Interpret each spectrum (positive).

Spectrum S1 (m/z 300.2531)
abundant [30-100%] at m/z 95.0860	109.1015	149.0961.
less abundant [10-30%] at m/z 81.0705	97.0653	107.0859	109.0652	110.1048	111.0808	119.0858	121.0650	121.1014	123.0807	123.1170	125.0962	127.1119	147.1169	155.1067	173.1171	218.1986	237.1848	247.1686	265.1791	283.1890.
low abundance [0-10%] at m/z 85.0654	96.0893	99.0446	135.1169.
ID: Ion C17H34NO3+, likely [M+NH4]+ of C17H30O3; structure open. (p = 0.80). Retention 549 s.
Peak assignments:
  m/z 81.0705 C6H9+
  m/z 85.0654 C5H9O+
  m/z 95.0860 C7H11+
  m/z 97.0653 C6H9O+
  m/z 99.0446 C5H7O2+
  m/z 107.0859 C8H11+
  m/z 109.0652 C7H9O+
  m/z 109.1015 C8H13+
  m/z 111.0808 C7H11O+
  m/z 119.0858 C9H11+
  m/z 121.0650 C8H9O+
  m/z 123.1170 C9H15+
  m/z 125.0962 C8H13O+
  m/z 127.1119 C8H15O+
  m/z 147.1169 C11H15+
  m/z 155.1067 C9H15O2+
  m/z 173.1171 C9H17O3+
  m/z 237.1848 C15H25O2+ (C2H9NO lost)

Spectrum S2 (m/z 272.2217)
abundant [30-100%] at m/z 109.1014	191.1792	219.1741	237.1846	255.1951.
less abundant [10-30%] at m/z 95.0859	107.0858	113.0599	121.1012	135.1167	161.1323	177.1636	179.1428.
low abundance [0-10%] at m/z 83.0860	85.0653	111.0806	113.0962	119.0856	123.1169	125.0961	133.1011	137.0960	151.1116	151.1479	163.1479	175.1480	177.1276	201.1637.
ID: Ion C15H30NO3+, likely [M+NH4]+ of C15H26O3; structure open. (p = 0.98). Retention 547 s.
Peak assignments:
  m/z 83.0860 C6H11+
  m/z 85.0653 C5H9O+
  m/z 95.0859 C7H11+
  m/z 107.0858 C8H11+
  m/z 109.1014 C8H13+
  m/z 111.0806 C7H11O+
  m/z 113.0599 C6H9O2+
  m/z 113.0962 C7H13O+
  m/z 123.1169 C9H15+
  m/z 125.0961 C8H13O+
  m/z 161.1323 C12H17+
  m/z 163.1479 C12H19+
  m/z 175.1480 C13H19+ (C2H11NO3 lost)
  m/z 177.1276 C12H17O+ (C3H13NO2 lost)
  m/z 177.1636 C13H21+ (C2H9NO3 lost)
  m/z 179.1428 C12H19O+ (C3H11NO2 lost)
  m/z 191.1792 C14H23+ (CH7NO3 lost)
  m/z 201.1637 C15H21+ (H9NO3 lost)
  m/z 219.1741 C15H23O+ (2 H2O + NH3 lost)

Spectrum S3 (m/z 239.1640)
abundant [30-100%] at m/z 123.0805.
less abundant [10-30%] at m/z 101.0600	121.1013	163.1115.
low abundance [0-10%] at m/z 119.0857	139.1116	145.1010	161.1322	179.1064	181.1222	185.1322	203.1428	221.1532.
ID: Ion C14H23O3+, likely [M+H]+ of C14H22O3; structure open. (p = 0.86). Retention 426 s.
Peak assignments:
  m/z 101.0600 C5H9O2+
  m/z 139.1116 C9H15O+
  m/z 163.1115 C11H15O+ (C3H8O2 lost)
  m/z 181.1222 C11H17O2+ (C3H6O lost)

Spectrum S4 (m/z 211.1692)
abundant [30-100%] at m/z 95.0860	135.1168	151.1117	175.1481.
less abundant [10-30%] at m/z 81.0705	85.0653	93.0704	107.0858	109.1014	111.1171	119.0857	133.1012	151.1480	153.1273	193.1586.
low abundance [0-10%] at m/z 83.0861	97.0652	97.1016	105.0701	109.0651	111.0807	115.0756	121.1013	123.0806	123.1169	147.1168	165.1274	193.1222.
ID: Ion C13H23O2+, likely [M+H]+ of C13H22O2; structure open. (p = 0.80). Retention 535 s.
Peak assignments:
  m/z 81.0705 C6H9+
  m/z 83.0861 C6H11+
  m/z 85.0653 C5H9O+
  m/z 93.0704 C7H9+
  m/z 95.0860 C7H11+
  m/z 97.0652 C6H9O+
  m/z 97.1016 C7H13+
  m/z 105.0701 C8H9+
  m/z 107.0858 C8H11+
  m/z 109.0651 C7H9O+
  m/z 109.1014 C8H13+
  m/z 111.0807 C7H11O+
  m/z 111.1171 C8H15+
  m/z 115.0756 C6H11O2+ (C7H12 lost)
  m/z 123.1169 C9H15+ (C4H8O2 lost)
  m/z 147.1168 C11H15+ (C2H8O2 lost)
  m/z 151.1117 C10H15O+ (C3H8O lost)
  m/z 151.1480 C11H19+ (C2H4O2 lost)
  m/z 153.1273 C10H17O+ (C3H6O lost)
  m/z 165.1274 C11H17O+ (C2H6O lost)
  m/z 175.1481 C13H19+ (2 H2O lost)
  m/z 193.1586 C13H21O+ (H2O lost)

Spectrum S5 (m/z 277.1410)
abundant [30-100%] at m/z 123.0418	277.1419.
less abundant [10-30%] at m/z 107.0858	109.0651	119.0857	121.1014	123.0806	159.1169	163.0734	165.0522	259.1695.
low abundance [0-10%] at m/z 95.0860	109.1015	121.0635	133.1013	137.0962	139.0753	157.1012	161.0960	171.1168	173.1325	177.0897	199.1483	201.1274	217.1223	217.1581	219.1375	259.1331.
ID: Ion C14H22NaO4+, likely [M+Na]+ of C14H22O4; structure open. (p = 0.79). Retention 484 s.
Peak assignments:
  m/z 95.0860 C7H11+
  m/z 107.0858 C8H11+
  m/z 109.0651 C7H9O+
  m/z 109.1015 C8H13+
  m/z 119.0857 C9H11+
  m/z 121.0635 C6H10NaO+
  m/z 123.0418 C5H8NaO2+
  m/z 139.0753 C8H11O2+
  m/z 157.1012 C12H13+
  m/z 159.1169 C12H15+
  m/z 161.0960 C11H13O+
  m/z 163.0734 C8H12NaO2+
  m/z 165.0522 C7H10NaO3+
  m/z 171.1168 C13H15+
  m/z 173.1325 C13H17+
  m/z 177.0897 C9H14NaO2+
  m/z 201.1274 C14H17O+ (H5NaO3 lost)
  m/z 217.1223 C14H17O2+ (H5NaO2 lost)
  m/z 277.1419 C14H22NaO4+ (precursor)

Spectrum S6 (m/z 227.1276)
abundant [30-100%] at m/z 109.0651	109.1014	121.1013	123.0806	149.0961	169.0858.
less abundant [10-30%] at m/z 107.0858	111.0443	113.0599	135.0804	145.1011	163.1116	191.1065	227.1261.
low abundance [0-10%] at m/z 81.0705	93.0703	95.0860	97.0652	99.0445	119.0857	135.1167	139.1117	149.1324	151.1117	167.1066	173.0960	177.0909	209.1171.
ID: Ion C12H19O4+, likely [M+H]+ of C12H18O4; structure open. (p = 0.84). Retention 428 s.
Peak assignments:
  m/z 81.0705 C6H9+
  m/z 93.0703 C7H9+
  m/z 95.0860 C7H11+
  m/z 97.0652 C6H9O+
  m/z 99.0445 C5H7O2+
  m/z 107.0858 C8H11+
  m/z 109.0651 C7H9O+
  m/z 109.1014 C8H13+
  m/z 111.0443 C6H7O2+
  m/z 113.0599 C6H9O2+
  m/z 119.0857 C9H11+
  m/z 139.1117 C9H15O+ (C3H4O3 lost)
  m/z 145.1011 C11H13+ (CH6O4 lost)
  m/z 149.1324 C11H17+ (CH2O4 lost)
  m/z 151.1117 C10H15O+ (C2H4O3 lost)
  m/z 163.1116 C11H15O+ (CH2O2 + H2O lost)
  m/z 167.1066 C10H15O2+ (C2H4O2 lost)
  m/z 169.0858 C9H13O3+ (C3H6O lost)
  m/z 173.0960 C12H13O+ (3 H2O lost)
  m/z 177.0909 C11H13O2+ (CH6O2 lost)
  m/z 191.1065 C12H15O2+ (2 H2O lost)
  m/z 209.1171 C12H17O3+ (H2O lost)
  m/z 227.1261 C12H19O4+ (precursor)

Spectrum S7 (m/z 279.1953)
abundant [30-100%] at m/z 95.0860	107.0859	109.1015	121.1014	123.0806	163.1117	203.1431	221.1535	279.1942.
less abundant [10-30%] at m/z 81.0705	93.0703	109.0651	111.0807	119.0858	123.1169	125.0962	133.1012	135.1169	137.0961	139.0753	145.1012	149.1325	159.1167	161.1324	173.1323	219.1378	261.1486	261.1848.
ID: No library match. Formula: undetermined. Precursor loses H2O to 261.1848. By mass alone: 149.1325 C11H17+, 145.1012 C11H13+, 125.0962 C8H13O+, 123.1169 C9H15+, 119.0858 C9H11+, 111.0807 C7H11O+, 109.1015 C8H13+, 109.0651 C7H9O+, 107.0859 C8H11+, 95.0860 C7H11+, 93.0703 C7H9+, 81.0705 C6H9+. Retention 538 s.

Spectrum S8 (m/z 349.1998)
abundant [30-100%] at m/z 349.1993.
less abundant [10-30%] at m/z 107.0858	123.0806	331.1904.
low abundance [0-10%] at m/z 81.0705	93.0704	95.0860	97.0653	105.0702	109.0651	109.1015	111.0807	119.0856	121.1014	133.1013	135.0806	137.0961	145.1011	147.1168	149.0961	151.0753	159.1168	163.1118	175.1116	261.1833	289.1427	291.1571	313.1803.
ID: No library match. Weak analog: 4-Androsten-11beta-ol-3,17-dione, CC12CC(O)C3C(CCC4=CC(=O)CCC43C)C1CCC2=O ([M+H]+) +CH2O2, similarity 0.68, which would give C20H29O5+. Tentative formulas, best first: C20H29O5+ (78% of fragment height). If C20H29O5+: fragments: 331.1904 C20H27O4+, 313.1803 C20H25O3+, 175.1116 C12H15O+, 163.1118 C11H15O+, 159.1168 C12H15+, 151.0753 C9H11O2+, 147.1168 C11H15+, 145.1011 C11H13+, 119.0856 C9H11+, 111.0807 C7H11O+, 109.1015 C8H13+, 109.0651 C7H9O+, 107.0858 C8H11+, 105.0702 C8H9+, 97.0653 C6H9O+, 95.0860 C7H11+, 93.0704 C7H9+, 81.0705 C6H9+. Precursor loses H2O to 331.1904, 2 H2O to 313.1803. Retention 482 s.

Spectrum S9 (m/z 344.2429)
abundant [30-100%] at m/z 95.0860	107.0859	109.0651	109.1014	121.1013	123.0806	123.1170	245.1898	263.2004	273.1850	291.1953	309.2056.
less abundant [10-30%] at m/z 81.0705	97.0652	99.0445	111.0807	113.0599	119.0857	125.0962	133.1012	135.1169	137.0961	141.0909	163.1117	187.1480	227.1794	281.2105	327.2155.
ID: Ion C18H34NO5+, likely [M+NH4]+ of C18H30O5; structure open. (p = 0.97). Retention 487 s.
Peak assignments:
  m/z 81.0705 C6H9+
  m/z 95.0860 C7H11+
  m/z 97.0652 C6H9O+
  m/z 99.0445 C5H7O2+
  m/z 107.0859 C8H11+
  m/z 109.0651 C7H9O+
  m/z 109.1014 C8H13+
  m/z 111.0807 C7H11O+
  m/z 113.0599 C6H9O2+
  m/z 119.0857 C9H11+
  m/z 123.1170 C9H15+
  m/z 125.0962 C8H13O+
  m/z 141.0909 C8H13O2+
  m/z 163.1117 C11H15O+
  m/z 187.1480 C14H19+
  m/z 227.1794 C17H23+
  m/z 245.1898 C17H25O+ (CH9NO4 lost)
  m/z 263.2004 C17H27O2+ (CH7NO3 lost)
  m/z 273.1850 C18H25O2+ (H9NO3 lost)

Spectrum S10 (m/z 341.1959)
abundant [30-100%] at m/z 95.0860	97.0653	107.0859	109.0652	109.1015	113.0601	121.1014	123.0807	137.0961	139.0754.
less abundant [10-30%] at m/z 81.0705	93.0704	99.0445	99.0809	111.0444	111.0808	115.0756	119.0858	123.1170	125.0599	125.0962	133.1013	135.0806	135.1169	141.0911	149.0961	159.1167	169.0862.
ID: Tentative composition C18H29O6+. (p = 0.80). Retention 479 s.
Peak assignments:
  m/z 81.0705 C6H9+
  m/z 93.0704 C7H9+
  m/z 95.0860 C7H11+
  m/z 97.0653 C6H9O+
  m/z 99.0445 C5H7O2+
  m/z 99.0809 C6H11O+
  m/z 107.0859 C8H11+
  m/z 109.0652 C7H9O+
  m/z 109.1015 C8H13+
  m/z 111.0444 C6H7O2+
  m/z 111.0808 C7H11O+
  m/z 113.0601 C6H9O2+
  m/z 115.0756 C6H11O2+
  m/z 119.0858 C9H11+
  m/z 123.1170 C9H15+
  m/z 125.0599 C7H9O2+
  m/z 125.0962 C8H13O+
  m/z 139.0754 C8H11O2+
  m/z 141.0911 C8H13O2+
  m/z 159.1167 C12H15+
  m/z 169.0862 C9H13O3+

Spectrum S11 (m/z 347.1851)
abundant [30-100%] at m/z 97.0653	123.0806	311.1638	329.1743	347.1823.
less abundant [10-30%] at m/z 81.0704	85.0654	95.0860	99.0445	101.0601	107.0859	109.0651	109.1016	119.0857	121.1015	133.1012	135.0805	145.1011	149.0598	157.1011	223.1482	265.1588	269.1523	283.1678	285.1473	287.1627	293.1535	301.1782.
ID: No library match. Formula: undetermined. Precursor loses 3 H2O to 293.1535. By mass alone: 119.0857 C9H11+, 109.1016 C8H13+, 109.0651 C7H9O+, 107.0859 C8H11+, 101.0601 C5H9O2+, 99.0445 C5H7O2+, 97.0653 C6H9O+, 95.0860 C7H11+, 85.0654 C5H9O+, 81.0704 C6H9+. Retention 430 s.

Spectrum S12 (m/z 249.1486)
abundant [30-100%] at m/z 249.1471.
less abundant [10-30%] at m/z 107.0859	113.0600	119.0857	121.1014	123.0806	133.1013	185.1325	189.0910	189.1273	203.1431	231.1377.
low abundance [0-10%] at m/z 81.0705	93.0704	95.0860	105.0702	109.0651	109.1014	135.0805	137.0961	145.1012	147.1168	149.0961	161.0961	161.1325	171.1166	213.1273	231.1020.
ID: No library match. Formula: undetermined. Precursor loses H2O to 231.1377, CH2O2 to 203.1431, C2H4O2 to 189.1273, CH2O2 + H2O to 185.1325. By mass alone: 161.1325 C12H17+, 161.0961 C11H13O+, 145.1012 C11H13+, 119.0857 C9H11+, 113.0600 C6H9O2+, 109.1014 C8H13+, 109.0651 C7H9O+, 107.0859 C8H11+, 105.0702 C8H9+, 95.0860 C7H11+, 93.0704 C7H9+, 81.0705 C6H9+. Retention 441 s.

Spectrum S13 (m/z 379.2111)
abundant [30-100%] at m/z 123.0807	149.0597	379.2090.
less abundant [10-30%] at m/z 81.0705	93.0704	95.0860	97.0653	107.0858	109.0652	109.1015	119.0857	121.1013	133.1012	135.0804	137.0961	139.0754	145.1011	149.0959	163.1117	191.0703	203.1066	221.1164	227.1072	293.1534	311.1643	319.1889	321.2040	361.2003.
ID: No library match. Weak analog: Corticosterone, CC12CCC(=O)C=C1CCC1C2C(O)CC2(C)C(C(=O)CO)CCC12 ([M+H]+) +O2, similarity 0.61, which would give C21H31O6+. Formula: undetermined. By mass alone: 119.0857 C9H11+, 109.1015 C8H13+, 109.0652 C7H9O+, 107.0858 C8H11+, 97.0653 C6H9O+, 95.0860 C7H11+, 93.0704 C7H9+, 81.0705 C6H9+. Retention 517 s.

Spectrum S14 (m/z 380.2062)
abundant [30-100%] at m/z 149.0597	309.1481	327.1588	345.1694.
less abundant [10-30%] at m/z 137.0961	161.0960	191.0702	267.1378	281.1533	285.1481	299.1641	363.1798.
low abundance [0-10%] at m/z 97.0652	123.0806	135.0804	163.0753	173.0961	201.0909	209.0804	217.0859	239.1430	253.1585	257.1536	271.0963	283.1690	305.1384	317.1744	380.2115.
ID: Ion C20H30NO6+, likely [M+NH4]+ of C20H26O6; structure open. Retention 457 s.

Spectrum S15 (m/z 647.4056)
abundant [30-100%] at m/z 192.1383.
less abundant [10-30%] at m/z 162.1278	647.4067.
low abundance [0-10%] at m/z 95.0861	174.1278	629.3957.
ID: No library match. Tentative formulas, best first: C39H55N2O6+ (100% of fragment height). Top candidate: [M+H]+ of C39H54N2O6. If C39H55N2O6+: fragment formulas: 629.3957 C39H53N2O5+, 192.1383 C12H18NO+, 174.1278 C12H16N+, 162.1278 C11H16N+, 95.0861 C7H11+. Retention 498 s.

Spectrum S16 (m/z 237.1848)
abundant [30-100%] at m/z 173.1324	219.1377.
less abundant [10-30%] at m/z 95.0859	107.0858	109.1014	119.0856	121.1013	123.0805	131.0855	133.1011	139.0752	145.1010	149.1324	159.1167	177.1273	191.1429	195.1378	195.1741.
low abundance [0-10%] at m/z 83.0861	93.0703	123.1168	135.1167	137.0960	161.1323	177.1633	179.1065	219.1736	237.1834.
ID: Ion C15H25O2+, likely [M+H]+ of C15H24O2; structure open. (p = 0.80). Retention 462 s.
Peak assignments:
  m/z 83.0861 C6H11+
  m/z 93.0703 C7H9+
  m/z 95.0859 C7H11+
  m/z 107.0858 C8H11+
  m/z 109.1014 C8H13+
  m/z 119.0856 C9H11+
  m/z 123.1168 C9H15+
  m/z 139.0752 C8H11O2+ (C7H14 lost)
  m/z 149.1324 C11H17+ (C4H8O2 lost)
  m/z 159.1167 C12H15+ (C3H10O2 lost)
  m/z 161.1323 C12H17+ (C3H8O2 lost)
  m/z 173.1324 C13H17+ (C2H8O2 lost)
  m/z 177.1273 C12H17O+ (C3H8O lost)
  m/z 177.1633 C13H21+ (C2H4O2 lost)
  m/z 179.1065 C11H15O2+ (C4H10 lost)
  m/z 191.1429 C13H19O+ (C2H6O lost)
  m/z 195.1378 C12H19O2+ (C3H6 lost)
  m/z 195.1741 C13H23O+ (C2H2O lost)
  m/z 237.1834 C15H25O2+ (precursor)

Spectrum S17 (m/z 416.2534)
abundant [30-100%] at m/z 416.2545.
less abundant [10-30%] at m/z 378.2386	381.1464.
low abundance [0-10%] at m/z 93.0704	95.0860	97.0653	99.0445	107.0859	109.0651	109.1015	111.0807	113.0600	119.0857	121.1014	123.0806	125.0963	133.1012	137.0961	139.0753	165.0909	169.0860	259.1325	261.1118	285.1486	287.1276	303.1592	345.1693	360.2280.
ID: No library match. Formula: undetermined. By mass alone: 125.0963 C8H13O+, 119.0857 C9H11+, 113.0600 C6H9O2+, 111.0807 C7H11O+, 109.1015 C8H13+, 109.0651 C7H9O+, 107.0859 C8H11+, 99.0445 C5H7O2+, 97.0653 C6H9O+, 95.0860 C7H11+, 93.0704 C7H9+. Retention 461 s.

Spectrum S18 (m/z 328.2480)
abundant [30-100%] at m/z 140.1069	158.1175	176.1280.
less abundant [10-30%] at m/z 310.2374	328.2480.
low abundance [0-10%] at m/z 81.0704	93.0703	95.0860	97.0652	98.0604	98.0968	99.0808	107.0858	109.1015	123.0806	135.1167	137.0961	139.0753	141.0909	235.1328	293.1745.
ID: Likely CC(C)CC1NC(=O)CCCCCCCC(C)OC(=O)CC1O or a close isomer (C18H33NO4, [M+H]+). (p = 0.75). Retention 525 s.
Candidates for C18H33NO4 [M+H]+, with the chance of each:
  CC(C)CC1NC(=O)CCCCCCCC(C)OC(=O)CC1O: 0.31
  other: 0.69
Peak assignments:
  m/z 81.0704 C6H9+
  m/z 95.0860 C7H11+
  m/z 99.0808 C6H11O+
  m/z 140.1069 C8H14NO+
  m/z 141.0909 C8H13O2+
  m/z 158.1175 C8H16NO2+
  m/z 176.1280 C8H18NO3+
  m/z 328.2480 C18H34NO4+ (precursor)

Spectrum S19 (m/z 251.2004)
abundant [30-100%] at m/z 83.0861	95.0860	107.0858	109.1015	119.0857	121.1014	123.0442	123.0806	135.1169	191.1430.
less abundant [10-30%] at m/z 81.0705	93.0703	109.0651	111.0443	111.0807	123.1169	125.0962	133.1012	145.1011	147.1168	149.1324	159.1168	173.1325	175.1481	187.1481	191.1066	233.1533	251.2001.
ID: Ion C16H27O2+, likely [M+H]+ of C16H26O2; structure open. (p = 0.74). Retention 513 s.
Peak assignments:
  m/z 81.0705 C6H9+
  m/z 83.0861 C6H11+
  m/z 93.0703 C7H9+
  m/z 95.0860 C7H11+
  m/z 107.0858 C8H11+
  m/z 109.0651 C7H9O+
  m/z 109.1015 C8H13+
  m/z 111.0443 C6H7O2+
  m/z 111.0807 C7H11O+
  m/z 119.0857 C9H11+
  m/z 123.0442 C7H7O2+
  m/z 123.1169 C9H15+
  m/z 125.0962 C8H13O+
  m/z 147.1168 C11H15+
  m/z 149.1324 C11H17+
  m/z 173.1325 C13H17+ (C3H10O2 lost)
  m/z 175.1481 C13H19+ (C3H8O2 lost)
  m/z 187.1481 C14H19+ (C2H8O2 lost)
  m/z 191.1430 C13H19O+ (C3H8O lost)
  m/z 251.2001 C16H27O2+ (precursor)

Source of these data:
Source given for the study: environmental samples
Mass spectrometer: Q Exactive
Material: seawater dissolved organic matter
Extract: PPL solid-phase extraction
Method: positive mode
Dataset: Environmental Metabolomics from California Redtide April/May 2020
